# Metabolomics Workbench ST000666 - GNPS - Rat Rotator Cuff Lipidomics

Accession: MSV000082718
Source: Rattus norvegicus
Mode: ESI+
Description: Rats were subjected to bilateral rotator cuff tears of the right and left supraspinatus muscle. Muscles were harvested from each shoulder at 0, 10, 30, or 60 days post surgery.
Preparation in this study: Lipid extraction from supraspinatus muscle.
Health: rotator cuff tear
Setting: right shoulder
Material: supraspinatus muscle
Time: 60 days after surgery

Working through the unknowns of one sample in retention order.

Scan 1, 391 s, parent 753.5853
	(266.284 0.190) C18H36N+
	(279.268 0.097) C19H35O+
	(284.296 0.031)
	(364.261 0.347)
	(385.273 1.000)
	(570.520 0.036)
	(607.505 0.067)
	(694.510 0.056)
	(753.584 0.294) C41H83N2NaO6P+ (precursor)
ID: Tentatively the lipid SM 36:1;O2 (C41H83N2O6P, [M+Na]+).

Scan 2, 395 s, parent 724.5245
	(203.178 0.017)
	(266.283 0.018) C18H36N+
	(269.225 0.013)
	(279.267 0.016)
	(361.272 0.415) C23H37O3+
	(364.260 0.233) C18H39NO4P+
	(484.279 0.036)
	(508.281 0.034)
	(583.505 0.122) C39H67O3+
	(706.514 0.017) C41H73NO6P+
	(724.525 1.000) C41H75NO7P+ (precursor)
ID: Tentatively the lipid PE O-36:5 (C41H74NO7P, [M+H]+).

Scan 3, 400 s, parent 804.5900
	(184.071 0.347)
	(651.531 0.067)
	(663.530 0.098) C37H76O7P+
	(792.585 0.621)
	(804.586 1.000) C47H83NO7P+ (precursor)
ID: Likely formula C47H84NO8P ([M+H-H2O]+, ion C47H83NO7P+). This scan alone may not settle the call.

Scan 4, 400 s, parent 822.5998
	(184.072 0.261)
	(663.532 0.040)
	(762.472 0.020)
	(792.583 0.063)
	(804.585 0.442) C47H83NO7P+
	(822.598 1.000) C47H85NO8P+ (precursor)
ID: Ion formula probably C47H85NO8P+.

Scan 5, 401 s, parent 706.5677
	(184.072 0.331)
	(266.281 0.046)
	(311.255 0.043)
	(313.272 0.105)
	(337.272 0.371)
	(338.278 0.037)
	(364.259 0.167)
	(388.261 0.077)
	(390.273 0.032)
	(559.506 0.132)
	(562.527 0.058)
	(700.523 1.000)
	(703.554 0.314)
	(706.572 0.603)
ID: Ion formula probably C39H81NO7P+.

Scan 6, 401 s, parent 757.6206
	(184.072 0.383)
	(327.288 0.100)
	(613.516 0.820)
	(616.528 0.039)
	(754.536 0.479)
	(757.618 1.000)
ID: Ion formula probably C43H86N2O6P+.

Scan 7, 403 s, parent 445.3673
	(69.071 0.052)
	(71.089 0.040)
	(83.088 0.067)
	(97.102 0.053) C7H13+
	(139.075 0.267) C8H11O2+
	(149.131 0.089) C11H17+
	(151.074 0.096) C9H11O2+
	(163.150 0.130)
	(165.055 0.052) C9H9O3+
	(165.091 0.056) C10H13O2+
	(193.087 0.088)
	(221.118 0.043)
	(289.289 0.133) C21H37+
	(307.301 0.217)
	(333.246 0.061)
	(417.371 0.130) C28H49O2+
	(427.358 0.135) C29H47O2+
	(445.365 1.000) C29H49O3+ (precursor)
ID: Ion formula probably C29H49O3+. This scan alone may not settle the call.

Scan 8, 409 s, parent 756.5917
	(184.072 0.122) C5H15NO4P+
	(292.302 0.032)
	(361.273 0.447) C23H37O3+
	(364.260 0.095) C18H39NO4P+
	(387.289 0.335) C25H39O3+
	(390.275 0.306) C20H41NO4P+
	(609.522 0.178)
	(615.536 0.069) C40H71O4+
	(732.535 0.031)
	(750.542 1.000)
	(756.586 0.411) C43H83NO7P+ (precursor)
ID: Ion formula probably C43H83NO7P+.

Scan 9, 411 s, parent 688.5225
	(264.268 1.000) C18H34N+
	(282.279 0.120) C18H36NO+
	(299.060 0.560)
	(299.258 0.166) C18H35O3+
	(301.061 0.148)
	(313.270 0.130)
	(325.272 0.099) C20H37O3+
	(390.277 0.134) C20H41NO4P+
	(415.027 0.076)
	(415.043 0.084)
	(502.490 0.097)
	(503.098 0.178)
	(519.146 0.094)
	(520.506 0.792) C34H66NO2+
	(536.163 0.318)
	(538.162 0.176)
	(547.506 0.121) C36H67O3+
	(688.528 0.633) C38H75NO7P+ (precursor)
ID: Likely formula C38H74NO7P ([M+H]+, ion C38H75NO7P+). Class: Glycerophospholipids. This scan alone may not settle the call.

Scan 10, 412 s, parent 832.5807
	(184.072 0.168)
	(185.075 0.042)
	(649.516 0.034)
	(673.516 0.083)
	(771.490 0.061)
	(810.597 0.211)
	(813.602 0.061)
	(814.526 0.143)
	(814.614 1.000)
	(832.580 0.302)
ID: Ion formula C46H84NNaO8P+; adduct and structure open. Another ion of the same compound would help confirm this. Some main peaks are unassigned, so the spectrum may be mixed.

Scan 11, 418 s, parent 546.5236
	(250.253 0.068) C17H32N+
	(262.252 0.800) C18H32N+
	(264.268 0.128) C18H34N+
	(280.256 0.035)
	(280.267 0.142)
	(528.506 0.027)
	(528.528 0.064)
	(546.521 1.000) C36H68NO2+ (precursor)
ID: Tentatively the lipid Cer 36:2;O2 (C36H69NO3, [M+H-H2O]+). This scan alone may not settle the call.

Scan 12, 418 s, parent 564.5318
	(250.252 0.051) C17H32N+
	(262.252 0.683) C18H32N+
	(264.269 0.098) C18H34N+
	(280.263 0.090) C18H34NO+
	(516.514 0.040)
	(528.512 0.100) C36H66NO+
	(546.522 1.000) C36H68NO2+
	(564.532 0.106) C36H70NO3+ (precursor)
ID: Tentatively the lipid Cer 36:2;O2 (C36H69NO3, [M+H]+).

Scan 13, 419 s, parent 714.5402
	(311.256 0.086)
	(325.272 0.090) C20H37O3+
	(337.272 0.445) C21H37O3+
	(339.288 0.053) C21H39O3+
	(341.305 0.070) C21H41O3+
	(378.275 0.198) C19H41NO4P+
	(390.276 0.035)
	(551.504 0.029)
	(573.521 0.090) C38H69O3+
	(627.533 0.896)
	(656.550 0.165)
	(714.541 1.000) C40H77NO7P+ (precursor)
ID: Likely formula C40H76NO7P ([M+H]+, ion C40H77NO7P+). Class: Glycerophospholipids.

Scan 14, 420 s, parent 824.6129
	(184.072 0.174) C5H15NO4P+
	(378.276 0.019) C19H41NO4P+
	(387.288 0.055) C25H39O3+
	(623.536 0.020)
	(764.555 0.122) C44H79NO7P+
	(822.003 0.008)
	(824.612 1.000) C47H87NO8P+ (precursor)
ID: Ion formula probably C47H87NO8P+. Class: Glycerophospholipids.

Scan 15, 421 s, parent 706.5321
	(184.073 0.032)
	(266.285 0.063) C18H36N+
	(313.274 0.953) C19H37O3+
	(361.272 0.064) C23H37O3+
	(364.261 0.367)
	(385.274 0.060) C25H37O3+
	(535.506 0.175) C35H67O3+
	(565.516 0.134) C36H69O4+
	(603.532 0.678)
	(676.526 1.000) C37H75NO7P+
	(706.538 0.265) C38H77NO8P+ (precursor)
ID: Ion formula probably C38H77NO8P+. Class: Glycerophospholipids.

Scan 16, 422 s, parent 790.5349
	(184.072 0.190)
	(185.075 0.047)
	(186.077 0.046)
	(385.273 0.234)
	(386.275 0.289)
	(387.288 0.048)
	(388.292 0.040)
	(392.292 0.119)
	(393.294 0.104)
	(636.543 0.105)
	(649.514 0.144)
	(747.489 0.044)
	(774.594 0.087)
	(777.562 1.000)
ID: Ion formula probably C45H77NO8P+.

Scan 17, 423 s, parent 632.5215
	(252.269 0.091) C17H34N+
	(264.268 1.000) C18H34N+
	(282.278 0.130) C18H36NO+
	(311.258 0.110) C19H35O3+
	(516.509 0.089)
	(534.521 0.868) C35H68NO2+
	(552.533 0.101)
	(597.485 0.042) C39H65O4+
	(615.491 0.038)
	(632.524 0.117) C39H70NO5+ (precursor)
ID: Ion formula probably C39H70NO5+. Class: Glycerolipids. This scan alone may not settle the call.

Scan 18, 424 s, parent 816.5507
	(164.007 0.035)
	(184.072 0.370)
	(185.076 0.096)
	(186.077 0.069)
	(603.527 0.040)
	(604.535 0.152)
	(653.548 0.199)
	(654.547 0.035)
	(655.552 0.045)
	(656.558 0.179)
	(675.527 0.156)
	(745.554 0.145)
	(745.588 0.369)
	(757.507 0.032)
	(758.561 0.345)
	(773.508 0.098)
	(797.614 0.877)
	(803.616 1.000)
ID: Ion formula probably C45H80NNaO8P+. This scan alone may not settle the call.

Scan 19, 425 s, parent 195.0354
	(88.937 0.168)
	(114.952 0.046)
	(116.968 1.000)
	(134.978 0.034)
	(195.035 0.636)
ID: Likely inorganic or metal-containing ion.

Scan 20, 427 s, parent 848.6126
	(184.072 0.294) C5H15NO4P+
	(665.544 0.216)
	(679.563 0.102)
	(762.596 0.106)
	(806.569 0.134) C46H81NO8P+
	(820.616 1.000) C48H87NO7P+
	(848.613 0.663) C49H87NO8P+ (precursor)
ID: Likely formula C49H86NO8P ([M+H]+, ion C49H87NO8P+).

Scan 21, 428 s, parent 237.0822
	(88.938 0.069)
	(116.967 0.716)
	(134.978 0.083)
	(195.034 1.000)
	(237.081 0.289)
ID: Probably not a sample metabolite as such: calcium adduct ion, CaC8H21O3S+.

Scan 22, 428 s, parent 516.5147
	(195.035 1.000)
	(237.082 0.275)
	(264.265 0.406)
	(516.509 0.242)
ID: Ion formula probably C35H66NO+. This scan alone may not settle the call. Some main peaks are unassigned, so the spectrum may be mixed.

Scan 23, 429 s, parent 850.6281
	(184.072 0.113) C5H15NO4P+
	(294.315 0.162) C20H40N+
	(307.298 0.086) C21H39O+
	(385.273 1.000)
	(392.291 0.406) C20H43NO4P+
	(635.537 0.099)
	(776.561 0.073) C45H79NO7P+
	(850.629 0.584) C49H89NO8P+ (precursor)
ID: Ion formula probably C49H89NO8P+.

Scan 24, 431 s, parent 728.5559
	(292.298 0.017)
	(339.289 0.551) C21H39O3+
	(390.276 0.316) C20H41NO4P+
	(462.296 0.039) C23H45NO6P+
	(564.542 0.073)
	(587.537 0.173) C39H71O3+
	(635.536 0.039) C36H76O6P+
	(705.559 0.064)
	(710.543 0.025)
	(728.555 1.000) C41H79NO7P+ (precursor)
ID: Tentatively the lipid PE O-36:3 (C41H78NO7P, [M+H]+).

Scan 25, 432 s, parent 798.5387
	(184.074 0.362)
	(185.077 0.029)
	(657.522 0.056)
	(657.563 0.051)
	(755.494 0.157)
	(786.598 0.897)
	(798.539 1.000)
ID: Ion formula probably C47H77NO7P+. This scan alone may not settle the call.
